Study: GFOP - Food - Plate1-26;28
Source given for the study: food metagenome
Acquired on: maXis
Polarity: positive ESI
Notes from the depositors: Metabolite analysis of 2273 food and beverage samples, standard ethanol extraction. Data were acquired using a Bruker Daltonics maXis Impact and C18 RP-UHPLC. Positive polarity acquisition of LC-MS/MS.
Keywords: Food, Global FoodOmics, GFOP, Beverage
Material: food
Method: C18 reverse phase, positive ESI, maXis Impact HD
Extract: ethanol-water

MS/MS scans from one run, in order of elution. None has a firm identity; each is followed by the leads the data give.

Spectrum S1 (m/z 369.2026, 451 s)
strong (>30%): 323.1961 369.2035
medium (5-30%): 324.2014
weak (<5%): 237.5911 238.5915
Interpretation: Tentative composition C21H30NaO4+. Estimated probability 0.87.
Annotated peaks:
- 323.1961 = C20H28NaO2+ loss of CH2O2
- 369.2035 = C21H30NaO4+ precursor

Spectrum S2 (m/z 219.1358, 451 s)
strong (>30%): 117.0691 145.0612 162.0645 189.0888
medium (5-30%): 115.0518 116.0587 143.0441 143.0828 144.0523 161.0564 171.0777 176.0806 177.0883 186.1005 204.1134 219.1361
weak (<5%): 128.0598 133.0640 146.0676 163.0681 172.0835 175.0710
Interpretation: Neutral losses: C3H6 to 177.0883. Fragments with one fitting formula: 117.0691 C9H9+.

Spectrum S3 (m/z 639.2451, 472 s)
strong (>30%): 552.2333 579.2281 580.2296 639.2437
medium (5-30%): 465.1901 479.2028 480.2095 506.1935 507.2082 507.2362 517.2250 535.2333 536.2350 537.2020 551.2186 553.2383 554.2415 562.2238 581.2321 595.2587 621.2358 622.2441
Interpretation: Ion C35H35N4O8+, likely [M+H]+ of C35H34N4O8; structure open.

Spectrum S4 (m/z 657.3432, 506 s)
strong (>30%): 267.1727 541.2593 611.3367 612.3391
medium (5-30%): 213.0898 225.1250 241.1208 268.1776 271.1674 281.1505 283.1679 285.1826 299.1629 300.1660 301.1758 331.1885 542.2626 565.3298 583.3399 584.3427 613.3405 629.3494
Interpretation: Neutral losses: CO to 629.3494, CH2O2 to 611.3367, C2H2O3 to 583.3399.

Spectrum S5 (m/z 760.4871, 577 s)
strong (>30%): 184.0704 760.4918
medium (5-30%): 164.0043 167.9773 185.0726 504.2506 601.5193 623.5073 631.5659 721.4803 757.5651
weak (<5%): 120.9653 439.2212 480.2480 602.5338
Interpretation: Tentative composition C43H71NO8P+. A better scan would help confirm this.

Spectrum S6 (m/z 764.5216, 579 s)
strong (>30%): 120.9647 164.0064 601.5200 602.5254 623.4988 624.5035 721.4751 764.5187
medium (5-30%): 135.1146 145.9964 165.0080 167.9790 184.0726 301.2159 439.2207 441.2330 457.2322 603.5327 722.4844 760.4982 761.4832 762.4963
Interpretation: Ion formula C41H76NNaO8P+; adduct and structure open. Likely class: Glycerophospholipids. Estimated probability 0.98.
Annotated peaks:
- 301.2159 = C20H29O2+
- 439.2207 = C21H37NaO6P+
- 623.4988 = C39H68NaO4+
- 721.4751 = C39H71NaO8P+ loss of C2H5N
- 722.4844 = C39H72NaO8P+•
- 764.5187 = C41H76NNaO8P+ precursor

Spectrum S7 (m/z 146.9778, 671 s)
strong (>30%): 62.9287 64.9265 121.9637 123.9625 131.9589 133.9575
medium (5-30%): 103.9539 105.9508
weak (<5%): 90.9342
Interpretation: Likely inorganic or metal-containing ion. Estimated probability 0.80.

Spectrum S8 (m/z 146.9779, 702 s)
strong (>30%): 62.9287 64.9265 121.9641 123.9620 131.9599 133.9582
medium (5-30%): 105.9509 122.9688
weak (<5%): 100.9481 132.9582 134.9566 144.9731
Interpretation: Likely inorganic or metal-containing ion. Estimated probability 0.80.

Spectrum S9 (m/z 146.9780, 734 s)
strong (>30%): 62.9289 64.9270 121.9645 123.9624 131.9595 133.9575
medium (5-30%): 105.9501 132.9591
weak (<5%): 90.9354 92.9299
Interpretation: Likely inorganic or metal-containing ion. Estimated probability 0.80.

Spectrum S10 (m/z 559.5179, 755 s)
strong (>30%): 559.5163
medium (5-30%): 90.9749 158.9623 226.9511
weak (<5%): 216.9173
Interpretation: Likely inorganic or metal-containing ion. Estimated probability 0.80.

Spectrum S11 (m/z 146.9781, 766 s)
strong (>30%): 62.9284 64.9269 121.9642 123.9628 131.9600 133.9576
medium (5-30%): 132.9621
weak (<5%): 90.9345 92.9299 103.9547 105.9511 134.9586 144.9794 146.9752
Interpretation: Likely inorganic or metal-containing ion. Estimated probability 0.80.

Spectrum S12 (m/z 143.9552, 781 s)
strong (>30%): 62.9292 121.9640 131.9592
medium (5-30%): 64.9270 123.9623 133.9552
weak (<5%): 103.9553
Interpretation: Likely inorganic or metal-containing ion. Estimated probability 0.80.

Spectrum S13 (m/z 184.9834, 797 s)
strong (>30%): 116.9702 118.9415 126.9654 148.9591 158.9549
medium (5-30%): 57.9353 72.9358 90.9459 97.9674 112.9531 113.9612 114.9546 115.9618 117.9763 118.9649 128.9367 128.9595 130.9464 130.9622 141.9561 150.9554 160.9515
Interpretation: Likely inorganic or metal-containing ion. Estimated probability 0.80.
